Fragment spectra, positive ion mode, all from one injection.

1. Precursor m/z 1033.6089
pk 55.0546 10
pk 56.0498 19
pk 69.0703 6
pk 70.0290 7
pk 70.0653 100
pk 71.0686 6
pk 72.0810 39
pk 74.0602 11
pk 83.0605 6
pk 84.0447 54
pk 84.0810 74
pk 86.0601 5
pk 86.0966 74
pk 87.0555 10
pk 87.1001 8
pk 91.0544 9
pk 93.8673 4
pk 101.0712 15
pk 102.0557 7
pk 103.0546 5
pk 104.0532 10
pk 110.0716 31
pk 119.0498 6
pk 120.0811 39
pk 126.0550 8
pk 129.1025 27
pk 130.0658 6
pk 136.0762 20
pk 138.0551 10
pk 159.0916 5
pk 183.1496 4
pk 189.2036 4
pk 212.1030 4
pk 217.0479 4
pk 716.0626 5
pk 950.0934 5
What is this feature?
Fragments with one fitting formula: 120.0811 C8H10N+, 86.0966 C5H12N+, 84.0810 C5H10N+, 84.0447 C4H6NO+, 70.0653 C4H8N+. No formula scored well. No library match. Eluted at 5.2 min.

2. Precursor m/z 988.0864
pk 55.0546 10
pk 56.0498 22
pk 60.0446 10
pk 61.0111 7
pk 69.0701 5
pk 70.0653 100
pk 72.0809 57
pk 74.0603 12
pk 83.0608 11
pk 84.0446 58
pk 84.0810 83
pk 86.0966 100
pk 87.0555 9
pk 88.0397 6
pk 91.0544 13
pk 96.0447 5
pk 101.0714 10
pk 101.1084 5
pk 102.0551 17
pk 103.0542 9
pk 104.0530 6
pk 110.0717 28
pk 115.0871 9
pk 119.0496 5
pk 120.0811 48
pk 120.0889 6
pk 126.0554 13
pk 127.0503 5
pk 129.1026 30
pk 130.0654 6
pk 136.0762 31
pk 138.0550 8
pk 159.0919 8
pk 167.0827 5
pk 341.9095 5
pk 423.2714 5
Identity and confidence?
Fragments with one fitting formula: 86.0966 C5H12N+, 84.0810 C5H10N+, 84.0446 C4H6NO+, 72.0809 C4H10N+, 70.0653 C4H8N+. No formula scored well. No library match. Eluted at 5.2 min.

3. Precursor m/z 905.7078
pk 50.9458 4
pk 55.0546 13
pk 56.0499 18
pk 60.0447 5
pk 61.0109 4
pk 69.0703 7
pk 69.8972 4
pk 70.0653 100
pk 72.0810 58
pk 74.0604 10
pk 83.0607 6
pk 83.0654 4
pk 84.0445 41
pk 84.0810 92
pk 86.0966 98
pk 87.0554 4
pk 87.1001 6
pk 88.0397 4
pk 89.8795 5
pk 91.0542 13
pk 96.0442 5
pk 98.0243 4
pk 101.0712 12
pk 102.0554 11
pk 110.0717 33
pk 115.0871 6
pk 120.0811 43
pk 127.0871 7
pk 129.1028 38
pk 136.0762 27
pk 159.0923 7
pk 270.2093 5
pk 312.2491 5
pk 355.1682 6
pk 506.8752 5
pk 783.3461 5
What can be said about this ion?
Fragments with one fitting formula: 120.0811 C8H10N+, 86.0966 C5H12N+, 84.0810 C5H10N+, 72.0810 C4H10N+, 70.0653 C4H8N+. No formula scored well. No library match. Eluted at 5.2 min.

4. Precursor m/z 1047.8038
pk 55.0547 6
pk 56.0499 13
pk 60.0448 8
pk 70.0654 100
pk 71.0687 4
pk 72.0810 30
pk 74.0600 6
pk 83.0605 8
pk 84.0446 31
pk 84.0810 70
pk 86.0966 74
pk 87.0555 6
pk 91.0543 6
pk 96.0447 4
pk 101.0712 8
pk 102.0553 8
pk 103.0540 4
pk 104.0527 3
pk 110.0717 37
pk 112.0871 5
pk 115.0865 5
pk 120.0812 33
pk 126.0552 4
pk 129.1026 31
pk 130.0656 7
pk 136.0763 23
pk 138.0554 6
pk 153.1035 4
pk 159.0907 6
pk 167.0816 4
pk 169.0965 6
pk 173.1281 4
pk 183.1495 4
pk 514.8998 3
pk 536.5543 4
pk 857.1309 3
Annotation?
Fragments with one fitting formula: 120.0812 C8H10N+, 86.0966 C5H12N+, 84.0810 C5H10N+, 84.0446 C4H6NO+, 70.0654 C4H8N+. No formula scored well. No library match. Eluted at 5.2 min.

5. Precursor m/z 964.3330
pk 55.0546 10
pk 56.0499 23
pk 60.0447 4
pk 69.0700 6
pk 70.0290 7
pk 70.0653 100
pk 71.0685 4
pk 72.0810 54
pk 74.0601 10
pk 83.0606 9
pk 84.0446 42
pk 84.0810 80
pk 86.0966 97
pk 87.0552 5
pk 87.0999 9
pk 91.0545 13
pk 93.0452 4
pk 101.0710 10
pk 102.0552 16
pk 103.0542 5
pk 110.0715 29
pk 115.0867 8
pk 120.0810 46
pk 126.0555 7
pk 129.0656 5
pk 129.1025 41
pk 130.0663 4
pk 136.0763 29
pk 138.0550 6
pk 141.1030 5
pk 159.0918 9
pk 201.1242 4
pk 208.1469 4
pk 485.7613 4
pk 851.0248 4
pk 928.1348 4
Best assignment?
Fragments with one fitting formula: 120.0810 C8H10N+, 86.0966 C5H12N+, 84.0810 C5H10N+, 72.0810 C4H10N+, 70.0653 C4H8N+. No formula scored well. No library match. Eluted at 5.2 min.

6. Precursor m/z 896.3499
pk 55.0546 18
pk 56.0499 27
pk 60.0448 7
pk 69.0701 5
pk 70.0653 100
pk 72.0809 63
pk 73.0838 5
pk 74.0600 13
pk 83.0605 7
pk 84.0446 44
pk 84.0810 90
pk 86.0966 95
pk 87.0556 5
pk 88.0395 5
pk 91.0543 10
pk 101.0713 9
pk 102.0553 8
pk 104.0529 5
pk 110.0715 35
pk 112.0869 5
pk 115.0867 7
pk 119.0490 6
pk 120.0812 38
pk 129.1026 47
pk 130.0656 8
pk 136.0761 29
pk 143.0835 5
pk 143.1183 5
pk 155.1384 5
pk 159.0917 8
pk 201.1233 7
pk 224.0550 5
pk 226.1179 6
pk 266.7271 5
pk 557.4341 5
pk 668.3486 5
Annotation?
Fragments with one fitting formula: 129.1026 C6H13N2O+, 86.0966 C5H12N+, 84.0810 C5H10N+, 72.0809 C4H10N+, 70.0653 C4H8N+. No formula scored well. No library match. Eluted at 5.2 min.

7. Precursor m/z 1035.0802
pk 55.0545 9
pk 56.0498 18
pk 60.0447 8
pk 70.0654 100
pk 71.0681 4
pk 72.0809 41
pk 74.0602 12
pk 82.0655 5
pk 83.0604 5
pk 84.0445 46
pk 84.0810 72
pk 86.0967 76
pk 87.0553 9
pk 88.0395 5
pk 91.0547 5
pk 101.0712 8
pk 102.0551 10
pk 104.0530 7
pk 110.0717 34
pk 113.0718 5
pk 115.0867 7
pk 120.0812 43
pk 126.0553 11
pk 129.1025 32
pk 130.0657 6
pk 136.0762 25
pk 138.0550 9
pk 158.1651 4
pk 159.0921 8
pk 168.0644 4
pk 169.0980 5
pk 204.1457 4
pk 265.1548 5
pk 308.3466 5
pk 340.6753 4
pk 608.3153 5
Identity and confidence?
Fragments with one fitting formula: 120.0812 C8H10N+, 86.0967 C5H12N+, 84.0810 C5H10N+, 84.0445 C4H6NO+, 70.0654 C4H8N+. No formula scored well. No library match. Eluted at 5.2 min.

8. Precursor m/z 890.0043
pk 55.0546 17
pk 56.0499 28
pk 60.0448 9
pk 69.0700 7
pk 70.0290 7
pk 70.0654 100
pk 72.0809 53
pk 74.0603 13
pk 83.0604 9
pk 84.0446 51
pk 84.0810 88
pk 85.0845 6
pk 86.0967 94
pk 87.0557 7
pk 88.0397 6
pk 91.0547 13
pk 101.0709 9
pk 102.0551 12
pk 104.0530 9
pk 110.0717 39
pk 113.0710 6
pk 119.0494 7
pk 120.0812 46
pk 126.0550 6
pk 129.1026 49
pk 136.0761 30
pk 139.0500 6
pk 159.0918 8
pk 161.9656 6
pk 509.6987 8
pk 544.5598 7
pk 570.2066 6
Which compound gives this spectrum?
Fragments with one fitting formula: 86.0967 C5H12N+, 84.0810 C5H10N+, 84.0446 C4H6NO+, 72.0809 C4H10N+, 70.0654 C4H8N+. No formula scored well. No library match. Eluted at 5.2 min.

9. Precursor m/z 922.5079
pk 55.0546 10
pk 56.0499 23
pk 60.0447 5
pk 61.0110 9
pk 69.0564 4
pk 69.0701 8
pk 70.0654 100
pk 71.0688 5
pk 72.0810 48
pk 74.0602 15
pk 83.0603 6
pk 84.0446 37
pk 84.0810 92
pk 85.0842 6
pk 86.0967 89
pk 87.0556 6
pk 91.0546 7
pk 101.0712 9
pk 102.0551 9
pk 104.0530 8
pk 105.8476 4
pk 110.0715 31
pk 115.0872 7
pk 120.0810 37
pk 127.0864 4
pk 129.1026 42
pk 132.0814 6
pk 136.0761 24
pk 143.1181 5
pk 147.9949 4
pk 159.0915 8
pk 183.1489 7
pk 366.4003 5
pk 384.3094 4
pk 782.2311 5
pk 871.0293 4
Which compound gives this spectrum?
Fragments with one fitting formula: 129.1026 C6H13N2O+, 86.0967 C5H12N+, 84.0810 C5H10N+, 72.0810 C4H10N+, 70.0654 C4H8N+. No formula scored well. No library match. Eluted at 5.2 min.

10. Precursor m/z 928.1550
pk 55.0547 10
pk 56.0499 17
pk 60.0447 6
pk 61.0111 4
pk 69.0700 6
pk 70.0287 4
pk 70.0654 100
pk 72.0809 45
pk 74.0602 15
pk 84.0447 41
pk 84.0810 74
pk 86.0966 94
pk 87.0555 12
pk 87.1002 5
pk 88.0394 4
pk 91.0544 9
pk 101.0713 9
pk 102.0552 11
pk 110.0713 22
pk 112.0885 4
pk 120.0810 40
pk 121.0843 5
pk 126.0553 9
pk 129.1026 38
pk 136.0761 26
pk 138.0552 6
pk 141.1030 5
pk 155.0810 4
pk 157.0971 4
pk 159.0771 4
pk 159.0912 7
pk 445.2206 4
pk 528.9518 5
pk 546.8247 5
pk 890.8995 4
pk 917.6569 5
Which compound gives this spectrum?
Fragments with one fitting formula: 86.0966 C5H12N+, 84.0810 C5H10N+, 84.0447 C4H6NO+, 72.0809 C4H10N+, 70.0654 C4H8N+. No formula scored well. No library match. Eluted at 5.2 min.

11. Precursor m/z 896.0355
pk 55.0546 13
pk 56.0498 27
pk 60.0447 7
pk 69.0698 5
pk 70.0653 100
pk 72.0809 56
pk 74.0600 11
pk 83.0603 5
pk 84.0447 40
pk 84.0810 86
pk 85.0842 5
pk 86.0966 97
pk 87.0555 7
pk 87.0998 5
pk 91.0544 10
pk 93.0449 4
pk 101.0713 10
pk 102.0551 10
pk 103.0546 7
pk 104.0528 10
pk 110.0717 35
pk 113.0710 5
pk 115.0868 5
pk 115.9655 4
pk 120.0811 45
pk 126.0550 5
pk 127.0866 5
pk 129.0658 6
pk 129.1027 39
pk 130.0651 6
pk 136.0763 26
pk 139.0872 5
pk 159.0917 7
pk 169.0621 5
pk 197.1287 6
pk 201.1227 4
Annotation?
Fragments with one fitting formula: 120.0811 C8H10N+, 86.0966 C5H12N+, 84.0810 C5H10N+, 72.0809 C4H10N+, 70.0653 C4H8N+. No formula scored well. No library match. Eluted at 5.2 min.

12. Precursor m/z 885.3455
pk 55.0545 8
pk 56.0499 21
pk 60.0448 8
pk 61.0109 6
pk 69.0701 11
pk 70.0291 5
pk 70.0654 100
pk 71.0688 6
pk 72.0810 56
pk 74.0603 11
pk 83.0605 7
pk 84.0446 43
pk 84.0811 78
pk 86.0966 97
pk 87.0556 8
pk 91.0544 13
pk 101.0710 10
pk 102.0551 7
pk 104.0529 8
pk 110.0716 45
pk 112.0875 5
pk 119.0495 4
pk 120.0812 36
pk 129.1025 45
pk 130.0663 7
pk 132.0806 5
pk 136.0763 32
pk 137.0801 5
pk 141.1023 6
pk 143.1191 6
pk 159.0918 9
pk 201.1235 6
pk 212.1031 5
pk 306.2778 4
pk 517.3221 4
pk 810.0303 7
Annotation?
Fragments with one fitting formula: 129.1025 C6H13N2O+, 86.0966 C5H12N+, 84.0811 C5H10N+, 72.0810 C4H10N+, 70.0654 C4H8N+. No formula scored well. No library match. Eluted at 5.2 min.

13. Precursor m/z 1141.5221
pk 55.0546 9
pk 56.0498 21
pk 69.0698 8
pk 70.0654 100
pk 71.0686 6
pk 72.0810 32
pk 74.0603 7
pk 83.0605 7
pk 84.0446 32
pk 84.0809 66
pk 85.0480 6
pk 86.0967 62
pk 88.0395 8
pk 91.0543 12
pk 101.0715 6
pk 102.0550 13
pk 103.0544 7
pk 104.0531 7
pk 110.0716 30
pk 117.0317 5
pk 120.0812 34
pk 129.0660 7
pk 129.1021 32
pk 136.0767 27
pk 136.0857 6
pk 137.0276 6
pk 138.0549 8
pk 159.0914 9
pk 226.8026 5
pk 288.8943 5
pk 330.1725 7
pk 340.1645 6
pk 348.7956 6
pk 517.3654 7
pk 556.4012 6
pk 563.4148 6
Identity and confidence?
Fragments with one fitting formula: 120.0812 C8H10N+, 86.0967 C5H12N+, 84.0809 C5H10N+, 72.0810 C4H10N+, 70.0654 C4H8N+. No formula scored well. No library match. Eluted at 5.2 min.

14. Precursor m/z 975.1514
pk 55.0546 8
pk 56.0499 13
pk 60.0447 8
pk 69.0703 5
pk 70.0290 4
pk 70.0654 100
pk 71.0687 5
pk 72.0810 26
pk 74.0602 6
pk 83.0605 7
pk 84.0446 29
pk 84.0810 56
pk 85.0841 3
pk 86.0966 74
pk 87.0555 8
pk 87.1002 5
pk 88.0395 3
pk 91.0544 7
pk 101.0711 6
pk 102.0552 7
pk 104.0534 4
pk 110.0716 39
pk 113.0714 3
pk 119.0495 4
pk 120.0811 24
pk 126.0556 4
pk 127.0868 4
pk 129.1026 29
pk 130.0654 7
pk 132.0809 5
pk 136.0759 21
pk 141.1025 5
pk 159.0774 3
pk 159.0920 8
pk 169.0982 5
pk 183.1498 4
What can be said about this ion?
Fragments with one fitting formula: 129.1026 C6H13N2O+, 86.0966 C5H12N+, 84.0810 C5H10N+, 84.0446 C4H6NO+, 70.0654 C4H8N+. No formula scored well. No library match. Eluted at 5.2 min.

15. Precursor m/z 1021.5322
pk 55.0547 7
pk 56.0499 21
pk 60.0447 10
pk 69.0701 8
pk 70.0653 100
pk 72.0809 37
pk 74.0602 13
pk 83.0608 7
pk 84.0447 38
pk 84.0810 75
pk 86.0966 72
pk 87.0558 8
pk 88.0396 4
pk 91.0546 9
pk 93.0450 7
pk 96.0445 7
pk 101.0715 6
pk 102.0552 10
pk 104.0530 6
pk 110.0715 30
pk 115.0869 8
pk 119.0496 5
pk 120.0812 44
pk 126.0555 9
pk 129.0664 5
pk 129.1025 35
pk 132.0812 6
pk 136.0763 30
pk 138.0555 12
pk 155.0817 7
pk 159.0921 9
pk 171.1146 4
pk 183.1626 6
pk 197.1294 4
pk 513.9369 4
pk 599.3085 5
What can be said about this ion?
Fragments with one fitting formula: 120.0812 C8H10N+, 86.0966 C5H12N+, 84.0810 C5H10N+, 84.0447 C4H6NO+, 70.0653 C4H8N+. No formula scored well. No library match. Eluted at 5.2 min.

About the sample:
MS platform: Q Exactive
Run type: blank
Project: Undernourished Mouse Metabolomics Protein Restriction
